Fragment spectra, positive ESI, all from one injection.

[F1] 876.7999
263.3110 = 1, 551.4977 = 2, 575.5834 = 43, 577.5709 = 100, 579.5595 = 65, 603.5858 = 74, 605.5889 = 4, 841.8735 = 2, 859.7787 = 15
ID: Ion formula probably C55H106NO6+. A better scan would help confirm this. Retention 28.5 min.

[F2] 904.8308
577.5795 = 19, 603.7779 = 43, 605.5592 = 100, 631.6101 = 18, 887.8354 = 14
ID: Ion formula probably C57H110NO6+. Retention 28.7 min.

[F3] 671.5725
95.0852 = 2, 109.1009 = 2, 121.1010 = 1, 123.1167 = 1, 135.1168 = 3, 147.1168 = 5 "C11H15+", 149.1325 = 3, 161.1324 = 5 "C12H17+", 175.1483 = 2, 189.1639 = 1, 203.1790 = 1, 215.1795 = 1, 229.1953 = 1, 243.2106 = 2, 247.2420 = 1, 257.2265 = 1, 259.2422 = 1, 303.2293 = 100 "C18H32NaO2+", 304.2326 = 12, 369.3513 = 15 "C27H45+", 370.3545 = 3, 671.5738 = 84 "C45H76NaO2+ (precursor)"
ID: Tentatively the lipid CE 18:2 (C45H76O2, [M+Na]+). Confidence 0.58. Retention 28.5 min.

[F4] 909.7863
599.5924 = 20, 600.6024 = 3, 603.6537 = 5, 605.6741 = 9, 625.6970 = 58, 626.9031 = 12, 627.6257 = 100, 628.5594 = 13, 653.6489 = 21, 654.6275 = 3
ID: Ion formula C57H106NaO6+; adduct and structure open. A better scan would help confirm this. Retention 28.7 min.

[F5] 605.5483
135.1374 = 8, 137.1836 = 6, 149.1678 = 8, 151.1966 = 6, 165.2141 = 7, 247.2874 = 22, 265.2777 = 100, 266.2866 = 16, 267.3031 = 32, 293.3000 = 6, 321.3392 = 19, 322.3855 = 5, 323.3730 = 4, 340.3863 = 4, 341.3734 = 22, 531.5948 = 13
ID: Ion formula probably C39H73O4+. A better scan would help confirm this. Retention 28.8 min.

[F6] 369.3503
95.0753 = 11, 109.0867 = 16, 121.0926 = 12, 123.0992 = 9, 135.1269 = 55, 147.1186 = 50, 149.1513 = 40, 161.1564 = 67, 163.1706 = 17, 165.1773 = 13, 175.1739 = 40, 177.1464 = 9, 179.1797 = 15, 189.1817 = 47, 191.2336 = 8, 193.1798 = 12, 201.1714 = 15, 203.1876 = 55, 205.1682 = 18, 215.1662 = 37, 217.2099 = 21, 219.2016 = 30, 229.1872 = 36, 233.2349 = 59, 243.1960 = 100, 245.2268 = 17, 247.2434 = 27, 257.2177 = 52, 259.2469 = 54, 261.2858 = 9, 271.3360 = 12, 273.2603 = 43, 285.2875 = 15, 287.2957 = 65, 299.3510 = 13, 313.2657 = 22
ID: Ion formula probably C27H45+. A better scan would help confirm this. Much of the strong signal is not assigned to this ion. Retention 28.7 min.

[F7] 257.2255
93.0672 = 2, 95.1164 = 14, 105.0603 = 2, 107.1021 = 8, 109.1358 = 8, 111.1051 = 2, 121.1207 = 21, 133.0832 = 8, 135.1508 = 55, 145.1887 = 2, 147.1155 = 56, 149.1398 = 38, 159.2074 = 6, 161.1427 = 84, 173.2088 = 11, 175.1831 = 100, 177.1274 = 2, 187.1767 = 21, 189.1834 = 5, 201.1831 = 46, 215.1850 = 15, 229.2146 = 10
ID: Ion formula C19H29+; adduct and structure open. A better scan would help confirm this. Much of the strong signal is not assigned to this ion. Retention 28.6 min.

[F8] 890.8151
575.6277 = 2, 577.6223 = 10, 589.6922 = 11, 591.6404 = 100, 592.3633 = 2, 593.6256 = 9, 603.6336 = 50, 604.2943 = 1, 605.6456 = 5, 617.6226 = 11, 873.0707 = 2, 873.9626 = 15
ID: Ion formula probably C56H108NO6+. A better scan would help confirm this. Retention 28.6 min.

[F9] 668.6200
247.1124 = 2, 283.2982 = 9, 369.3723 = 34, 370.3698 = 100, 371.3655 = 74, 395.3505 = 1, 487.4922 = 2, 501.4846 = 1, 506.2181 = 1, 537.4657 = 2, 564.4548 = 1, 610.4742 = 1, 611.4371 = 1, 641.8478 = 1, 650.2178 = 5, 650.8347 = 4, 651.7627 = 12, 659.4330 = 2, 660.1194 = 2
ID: Ion formula probably C41H82NO5+. A better scan would help confirm this. Retention 28.6 min.

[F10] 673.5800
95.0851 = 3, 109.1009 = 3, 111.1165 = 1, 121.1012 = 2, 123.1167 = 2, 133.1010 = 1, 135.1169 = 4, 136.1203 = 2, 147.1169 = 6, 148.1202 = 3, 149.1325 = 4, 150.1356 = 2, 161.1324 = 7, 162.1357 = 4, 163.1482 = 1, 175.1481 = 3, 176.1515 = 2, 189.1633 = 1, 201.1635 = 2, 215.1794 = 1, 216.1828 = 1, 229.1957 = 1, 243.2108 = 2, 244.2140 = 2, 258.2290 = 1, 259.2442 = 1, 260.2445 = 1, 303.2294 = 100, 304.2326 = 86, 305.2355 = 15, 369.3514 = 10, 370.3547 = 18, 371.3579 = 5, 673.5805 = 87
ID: Ion formula C45H76NaO2+; adduct and structure open. The selected precursor is its M+2 isotope peak. Retention 28.6 min.

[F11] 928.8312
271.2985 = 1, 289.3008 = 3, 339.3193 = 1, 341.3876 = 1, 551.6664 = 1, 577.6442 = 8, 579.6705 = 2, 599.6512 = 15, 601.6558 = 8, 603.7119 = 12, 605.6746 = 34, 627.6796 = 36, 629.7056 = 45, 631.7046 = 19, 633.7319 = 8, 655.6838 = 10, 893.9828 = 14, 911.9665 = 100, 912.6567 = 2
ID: Ion formula probably C59H110NO6+. Retention 28.5 min.

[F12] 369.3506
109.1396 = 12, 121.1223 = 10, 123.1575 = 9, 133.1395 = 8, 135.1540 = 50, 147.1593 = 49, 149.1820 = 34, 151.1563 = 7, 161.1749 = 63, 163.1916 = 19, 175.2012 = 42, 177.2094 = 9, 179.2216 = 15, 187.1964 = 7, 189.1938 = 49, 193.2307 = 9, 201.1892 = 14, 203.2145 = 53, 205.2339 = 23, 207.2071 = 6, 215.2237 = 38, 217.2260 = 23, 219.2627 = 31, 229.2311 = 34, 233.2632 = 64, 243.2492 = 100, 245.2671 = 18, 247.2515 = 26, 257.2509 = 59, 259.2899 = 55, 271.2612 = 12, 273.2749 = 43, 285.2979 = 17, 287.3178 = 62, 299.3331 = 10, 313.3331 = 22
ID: Ion formula C27H45+; adduct and structure open. A better scan would help confirm this. Much of the strong signal is not assigned to this ion. Retention 28.5 min.

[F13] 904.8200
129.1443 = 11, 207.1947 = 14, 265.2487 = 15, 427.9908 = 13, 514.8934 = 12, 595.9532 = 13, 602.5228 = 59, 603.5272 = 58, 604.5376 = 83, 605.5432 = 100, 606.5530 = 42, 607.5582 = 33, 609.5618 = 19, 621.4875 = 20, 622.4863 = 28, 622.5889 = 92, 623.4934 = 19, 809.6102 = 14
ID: Ion formula probably C57H108NO6+. The selected precursor is its M+2 isotope peak. Retention 28.5 min.

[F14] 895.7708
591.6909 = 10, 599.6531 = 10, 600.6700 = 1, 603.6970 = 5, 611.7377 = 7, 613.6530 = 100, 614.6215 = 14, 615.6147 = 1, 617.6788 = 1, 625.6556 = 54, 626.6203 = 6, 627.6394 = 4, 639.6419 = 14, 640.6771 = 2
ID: Ion formula C56H104NaO6+; adduct and structure open. A better scan would help confirm this. Retention 28.5 min.

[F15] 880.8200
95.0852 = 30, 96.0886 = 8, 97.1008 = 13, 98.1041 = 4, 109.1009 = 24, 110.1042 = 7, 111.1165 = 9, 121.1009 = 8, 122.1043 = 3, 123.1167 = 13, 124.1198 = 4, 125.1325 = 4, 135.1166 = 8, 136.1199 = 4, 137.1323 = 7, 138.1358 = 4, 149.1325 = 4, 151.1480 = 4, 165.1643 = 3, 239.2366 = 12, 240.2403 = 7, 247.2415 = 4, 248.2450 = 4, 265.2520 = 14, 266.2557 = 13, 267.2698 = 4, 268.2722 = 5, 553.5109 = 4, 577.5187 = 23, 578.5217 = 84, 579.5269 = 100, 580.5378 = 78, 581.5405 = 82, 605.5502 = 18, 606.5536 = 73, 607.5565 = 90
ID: Ion formula probably C55H108NO6+. The selected precursor is its M+2 isotope peak. Retention 28.8 min.

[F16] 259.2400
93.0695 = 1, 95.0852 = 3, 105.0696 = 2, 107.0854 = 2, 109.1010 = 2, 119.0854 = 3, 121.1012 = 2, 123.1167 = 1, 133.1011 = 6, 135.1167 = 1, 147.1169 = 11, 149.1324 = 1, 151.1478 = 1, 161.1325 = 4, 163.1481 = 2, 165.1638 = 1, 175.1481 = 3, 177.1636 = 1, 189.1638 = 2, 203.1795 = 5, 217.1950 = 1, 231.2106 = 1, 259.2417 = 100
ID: By mass alone: 165.1638 C12H21+, 151.1478 C11H19+, 149.1324 C11H17+, 135.1167 C10H15+, 133.1011 C10H13+, 123.1167 C9H15+, 119.0854 C9H11+, 109.1010 C8H13+, 107.0854 C8H11+, 105.0696 C8H9+, 95.0852 C7H11+. Retention 28.6 min.

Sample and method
Organism: Homo sapiens
Acquired on: LTQ Velos ETD
Preparation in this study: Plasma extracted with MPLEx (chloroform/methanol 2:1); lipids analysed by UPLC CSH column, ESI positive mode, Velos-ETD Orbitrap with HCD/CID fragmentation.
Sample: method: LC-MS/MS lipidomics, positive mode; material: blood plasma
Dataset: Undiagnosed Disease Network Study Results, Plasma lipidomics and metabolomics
